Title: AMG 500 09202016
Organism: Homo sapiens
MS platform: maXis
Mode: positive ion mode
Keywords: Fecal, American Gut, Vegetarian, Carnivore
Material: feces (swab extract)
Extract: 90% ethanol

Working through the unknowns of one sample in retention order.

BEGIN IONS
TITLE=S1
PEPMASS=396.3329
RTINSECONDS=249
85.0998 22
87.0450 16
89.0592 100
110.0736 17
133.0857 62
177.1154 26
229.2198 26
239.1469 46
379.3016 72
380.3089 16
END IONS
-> Main product ions: 379.3016 C20H43O6+, 89.0592 C4H9O2+. Likely formula C20H42O6 ([M+NH4]+, ion C20H46NO6+). Confidence 0.75.
Possible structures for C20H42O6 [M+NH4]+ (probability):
2-[2-[2-[2-(2-decoxyethoxy)ethoxy]ethoxy]ethoxy]ethanol, CCCCCCCCCCOCCOCCOCCOCCOCCO (0.38)
CC(C)CCCCCCCOCCOCCOCCOCCOCCO (0.05)
not listed (0.57)

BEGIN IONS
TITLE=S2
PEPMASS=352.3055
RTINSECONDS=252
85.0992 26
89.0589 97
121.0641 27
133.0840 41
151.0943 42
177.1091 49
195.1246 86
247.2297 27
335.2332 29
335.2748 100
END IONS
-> Fragments: 195.1246 C8H19O5+, 121.0641 C8H9O+. Ion formula probably C18H42NO5+.

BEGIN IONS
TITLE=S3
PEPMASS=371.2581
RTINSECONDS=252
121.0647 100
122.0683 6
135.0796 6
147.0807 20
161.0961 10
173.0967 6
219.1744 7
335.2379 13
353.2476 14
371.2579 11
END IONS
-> Fragment formulas: 353.2476 C24H33O2+, 147.0807 C10H11O+, 121.0647 C8H9O+. [M+H]+ of C24H34O3; best candidate, uncertain: 3-Oxochola-1,4-dien-24-oic Acid, CC(CCC(=O)O)C1CCC2C3CCC4=CC(=O)C=CC4(C)C3CCC12C. Likely class: Steroids and steroid derivatives. Confidence 0.63.
Possible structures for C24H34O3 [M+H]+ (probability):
3-Oxochola-1,4-dien-24-oic Acid, CC(CCC(=O)O)C1CCC2C3CCC4=CC(=O)C=CC4(C)C3CCC12C (0.63)
not listed (0.37)

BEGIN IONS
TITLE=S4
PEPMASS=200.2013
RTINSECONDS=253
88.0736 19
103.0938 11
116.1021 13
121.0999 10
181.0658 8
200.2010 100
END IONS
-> Ion formula probably C12H26NO+.

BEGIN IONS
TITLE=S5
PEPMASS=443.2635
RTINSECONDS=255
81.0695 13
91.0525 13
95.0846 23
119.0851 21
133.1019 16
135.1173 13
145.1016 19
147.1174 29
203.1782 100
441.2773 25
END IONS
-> Fragments: 203.1782 C15H23+, 147.1174 C11H15+, 95.0846 C7H11+. Ion formula probably C23H39O8+. Confidence 0.56.
Possible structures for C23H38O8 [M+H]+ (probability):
Cochliobolin E, CC(=O)OCC1C2C(COC3OC(CO)C(O)C(O)C3O)=C(C)C1(C)CCC2C(C)C (0.11)
not listed (0.89)

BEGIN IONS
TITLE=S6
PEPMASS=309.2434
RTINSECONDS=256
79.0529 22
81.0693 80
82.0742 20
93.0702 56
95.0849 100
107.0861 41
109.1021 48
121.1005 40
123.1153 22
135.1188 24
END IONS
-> Peaks explained: 121.1005 C9H13+, 109.1021 C8H13+, 107.0861 C8H11+, 95.0849 C7H11+, 93.0702 C7H9+, 81.0693 C6H9+. Tentatively the lipid MG 16:2 (C19H34O4, [M+H-H2O]+). Confidence 0.55.

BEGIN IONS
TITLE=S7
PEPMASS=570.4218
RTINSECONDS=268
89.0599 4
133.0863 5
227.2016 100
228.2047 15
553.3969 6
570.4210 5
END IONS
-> Peaks explained: 553.3969 C28H57O10+, 227.2016 C14H27O2+. Likely CCCCCCCCCCCC(=O)OCCOCCOCCOCCOCCOCCOCCOCCO or a close isomer (C28H56O10, [M+NH4]+). Likely class: Fatty Acyls. Confidence 0.76.
Possible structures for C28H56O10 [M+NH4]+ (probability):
CCCCCCCCCCCC(=O)OCCOCCOCCOCCOCCOCCOCCOCCO (0.76)
not listed (0.24)

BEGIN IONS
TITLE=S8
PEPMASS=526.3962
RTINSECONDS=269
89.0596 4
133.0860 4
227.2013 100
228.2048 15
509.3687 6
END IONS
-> Main product ions: 509.3687 C26H53O9+, 227.2013 C14H27O2+. Likely CCCCCCCCCCCC(=O)OCCOCCOCCOCCOCCOCCOCCO or a close isomer (C26H52O9, [M+NH4]+). Likely class: Fatty Acyls. Confidence 0.73.
Possible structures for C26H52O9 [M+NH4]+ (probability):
CCCCCCCCCCCC(=O)OCCOCCOCCOCCOCCOCCOCCO (0.73)
not listed (0.27)

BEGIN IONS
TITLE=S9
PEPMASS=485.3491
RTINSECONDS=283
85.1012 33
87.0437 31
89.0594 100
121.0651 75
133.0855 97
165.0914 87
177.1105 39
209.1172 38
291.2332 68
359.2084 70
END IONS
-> Peaks explained: 359.2084 C18H31O7+, 165.0914 C10H13O2+, 121.0651 C8H9O+. [M+H]+ of C27H48O7; a weak lead is CCCCCCCCCc1ccc(OCCOCCOCCOCCOCCOCCO)cc1 or something close to it. Likely class: Benzene and substituted derivatives. Confidence 0.51.
Possible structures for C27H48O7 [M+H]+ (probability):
CCCCCCCCCc1ccc(OCCOCCOCCOCCOCCOCCO)cc1 (0.11)
CCCCCCC(C)(C)c1ccc(OCCOCCOCCOCCOCCOCCO)cc1 (0.11)
not listed (0.78)

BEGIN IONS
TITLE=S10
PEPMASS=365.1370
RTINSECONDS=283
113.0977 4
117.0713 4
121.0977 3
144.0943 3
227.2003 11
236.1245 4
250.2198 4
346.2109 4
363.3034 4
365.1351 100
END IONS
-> The ion is C20H22NaO5+. Another ion of the same compound would help confirm this.

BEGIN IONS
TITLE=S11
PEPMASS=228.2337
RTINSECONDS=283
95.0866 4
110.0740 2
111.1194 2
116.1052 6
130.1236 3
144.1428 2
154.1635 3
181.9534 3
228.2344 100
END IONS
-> Ion formula probably C14H30NO+. This scan alone may not settle the call.

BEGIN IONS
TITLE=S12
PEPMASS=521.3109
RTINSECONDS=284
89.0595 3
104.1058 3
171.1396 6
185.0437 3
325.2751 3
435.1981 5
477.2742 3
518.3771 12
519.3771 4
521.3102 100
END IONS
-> Ion formula probably C27H46NaO8+. The call may need more than this one scan.

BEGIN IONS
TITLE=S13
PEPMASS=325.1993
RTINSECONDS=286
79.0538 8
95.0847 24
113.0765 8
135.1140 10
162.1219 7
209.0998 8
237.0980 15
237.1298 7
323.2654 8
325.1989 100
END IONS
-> The ion is C16H30NaO5+. Another ion of the same compound would help confirm this.

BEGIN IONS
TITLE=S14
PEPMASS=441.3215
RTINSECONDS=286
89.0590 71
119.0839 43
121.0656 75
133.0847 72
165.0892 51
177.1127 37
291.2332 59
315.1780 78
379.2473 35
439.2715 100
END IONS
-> Assigned ions: 315.1780 C16H27O6+, 121.0656 C8H9O+. Likely formula C25H44O6 ([M+H]+, ion C25H45O6+). Confidence 0.78.
Possible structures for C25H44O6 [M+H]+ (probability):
CCCCCCC(C)(C)c1ccc(OCCOCCOCCOCCOCCO)cc1 (0.21)
CCCCCCCCCc1ccc(OCCOCCOCCOCCOCCO)cc1 (0.12)
not listed (0.67)

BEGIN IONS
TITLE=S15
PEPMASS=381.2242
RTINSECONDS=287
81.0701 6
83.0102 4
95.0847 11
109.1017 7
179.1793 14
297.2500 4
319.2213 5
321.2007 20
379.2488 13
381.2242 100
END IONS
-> Ion formula probably C19H34NaO6+. This scan alone may not settle the call. Confidence 0.88.
